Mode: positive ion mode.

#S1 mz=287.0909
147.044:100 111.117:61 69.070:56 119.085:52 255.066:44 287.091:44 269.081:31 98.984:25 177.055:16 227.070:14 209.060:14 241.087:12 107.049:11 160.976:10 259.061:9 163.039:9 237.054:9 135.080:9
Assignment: Tentatively Melilitocarpan B, COc1ccc2c(c1O)OCC1c3ccc(O)cc3OC21 or a related isomer (C16H14O5, [M+H]+). Elutes at 5.1 min.
Ranked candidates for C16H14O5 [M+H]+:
- Vesticarpan, COc1ccc2c(c1O)OC1c3ccc(O)cc3OCC21, p=20%
- Melilitocarpan B, COc1ccc2c(c1O)OCC1c3ccc(O)cc3OC21, p=12%
- 6alpha-Hydroxymedicarpin, COc1ccc2c(c1)OC1c3ccc(O)cc3OCC21O, p=9%
- Nissolin, COc1c(O)ccc2c1OC1c3ccc(O)cc3OCC21, p=8%
- COC12COc3cc(O)ccc3C1Oc1cc(O)ccc12 (in silico), p=3%
- other, p=48%

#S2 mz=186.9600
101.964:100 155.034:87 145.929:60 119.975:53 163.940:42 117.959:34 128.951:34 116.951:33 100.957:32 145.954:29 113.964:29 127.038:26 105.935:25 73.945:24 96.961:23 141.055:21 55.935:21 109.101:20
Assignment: Likely inorganic or metal-containing ion. Elutes at 5.0 min.

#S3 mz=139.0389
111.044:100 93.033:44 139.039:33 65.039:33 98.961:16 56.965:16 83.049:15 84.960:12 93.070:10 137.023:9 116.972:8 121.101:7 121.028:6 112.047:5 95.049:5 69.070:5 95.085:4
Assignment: [M+H]+ of C7H6O3; best candidate, uncertain: 3,4-Dihydroxybenzaldehyde, O=Cc1ccc(O)c(O)c1. Elutes at 5.0 min.
Ranked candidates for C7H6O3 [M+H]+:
- 3,4-Dihydroxybenzaldehyde, O=Cc1ccc(O)c(O)c1, p=60%
- 2,3-Dihydroxybenzaldehyde, O=Cc1cccc(O)c1O, p=6%
- 2,5-Dihydroxybenzaldehyde, O=Cc1cc(O)ccc1O, p=4%
- other, p=30%

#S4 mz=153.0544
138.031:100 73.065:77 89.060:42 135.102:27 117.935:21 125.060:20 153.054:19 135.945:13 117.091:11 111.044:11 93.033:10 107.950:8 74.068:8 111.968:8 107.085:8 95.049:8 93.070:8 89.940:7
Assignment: Likely formula C8H8O3 ([M+H]+, ion C8H9O3+). Elutes at 4.9 min.

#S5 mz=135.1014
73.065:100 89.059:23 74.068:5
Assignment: [M+H]+ of C6H14O3, probably 2-(2-Ethoxyethoxy)ethanol, CCOCCOCCO. Elutes at 4.9 min.
Ranked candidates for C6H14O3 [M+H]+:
- 2-(2-Ethoxyethoxy)ethanol, CCOCCOCCO, p=80%
- other, p=20%

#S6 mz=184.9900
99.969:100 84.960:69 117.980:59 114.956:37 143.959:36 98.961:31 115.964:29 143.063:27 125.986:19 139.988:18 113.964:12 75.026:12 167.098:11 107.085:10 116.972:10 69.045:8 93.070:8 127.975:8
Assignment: Likely inorganic or metal-containing ion. Elutes at 5.0 min.

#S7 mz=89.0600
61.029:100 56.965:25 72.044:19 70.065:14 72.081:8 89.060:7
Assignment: Neutral losses: C2H4 to 61.029. By mass alone: 61.029 C2H5O2+. Elutes at 5.0 min.

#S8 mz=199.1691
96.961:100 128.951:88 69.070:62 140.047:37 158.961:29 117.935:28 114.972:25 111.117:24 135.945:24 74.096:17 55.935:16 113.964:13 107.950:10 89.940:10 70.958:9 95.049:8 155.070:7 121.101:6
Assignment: Likely formula C12H22O2 ([M+H]+, ion C12H23O2+). Much of the strong signal is not assigned to this ion. Elutes at 5.0 min.

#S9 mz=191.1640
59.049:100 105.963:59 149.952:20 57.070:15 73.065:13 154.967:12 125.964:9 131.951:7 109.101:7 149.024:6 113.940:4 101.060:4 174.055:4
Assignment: Likely formula C10H22O3 ([M+H]+, ion C10H23O3+). Elutes at 5.0 min.
Ranked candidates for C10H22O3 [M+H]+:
- 1-(1-butoxypropan-2-yloxy)propan-2-ol, CCCCOCC(C)OCC(C)O, p=18%
- 2-(2-butoxypropoxy)propan-1-ol, CCCCOC(C)COC(C)CO, p=5%
- other, p=77%

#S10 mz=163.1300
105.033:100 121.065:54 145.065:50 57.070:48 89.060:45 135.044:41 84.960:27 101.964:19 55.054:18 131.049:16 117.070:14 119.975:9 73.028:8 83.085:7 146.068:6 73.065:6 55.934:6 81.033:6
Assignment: By mass alone: 89.060 C4H9O2+. Possible markers: 89.060 (polyethylene glycol unit). Elutes at 5.0 min.

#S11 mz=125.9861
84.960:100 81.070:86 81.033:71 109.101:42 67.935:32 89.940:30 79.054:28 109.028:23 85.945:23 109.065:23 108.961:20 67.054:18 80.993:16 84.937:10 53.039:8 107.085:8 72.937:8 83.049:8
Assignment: No confident match or formula. Elutes at 5.0 min.

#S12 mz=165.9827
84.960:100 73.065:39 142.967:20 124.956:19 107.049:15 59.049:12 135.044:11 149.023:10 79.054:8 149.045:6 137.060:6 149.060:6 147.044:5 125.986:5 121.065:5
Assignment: Likely inorganic or metal-containing ion. This scan alone may not settle the call. Elutes at 4.9 min.

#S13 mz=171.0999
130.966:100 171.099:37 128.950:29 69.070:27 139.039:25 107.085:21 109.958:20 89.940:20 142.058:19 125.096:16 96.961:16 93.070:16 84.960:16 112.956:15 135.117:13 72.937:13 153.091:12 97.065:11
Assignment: Ion formula probably C9H15O3+. This scan alone may not settle the call. Much of the strong signal is not assigned to this ion. Elutes at 4.9 min.

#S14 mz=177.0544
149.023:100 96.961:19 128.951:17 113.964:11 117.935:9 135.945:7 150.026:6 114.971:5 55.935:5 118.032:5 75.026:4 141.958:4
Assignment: [M+H-H2O]+ of C10H10O4; probably Monoethyl phthalate, CCOC(=O)c1ccccc1C(=O)O or a near isomer. Elutes at 5.0 min.
Ranked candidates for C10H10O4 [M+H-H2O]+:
- Monoethyl phthalate, CCOC(=O)c1ccccc1C(=O)O, p=26%
- other, p=74%

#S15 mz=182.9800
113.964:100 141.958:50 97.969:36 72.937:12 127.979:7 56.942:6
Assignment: Likely inorganic or metal-containing ion. Elutes at 4.9 min.

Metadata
The study covers: Bacteria, Fungi
Instrument: Q Exactive Plus
Material: wood shavings extract
Extract: 50% methanol soak
Method: reverse phase LC-MS/MS, Q Exactive Plus
Data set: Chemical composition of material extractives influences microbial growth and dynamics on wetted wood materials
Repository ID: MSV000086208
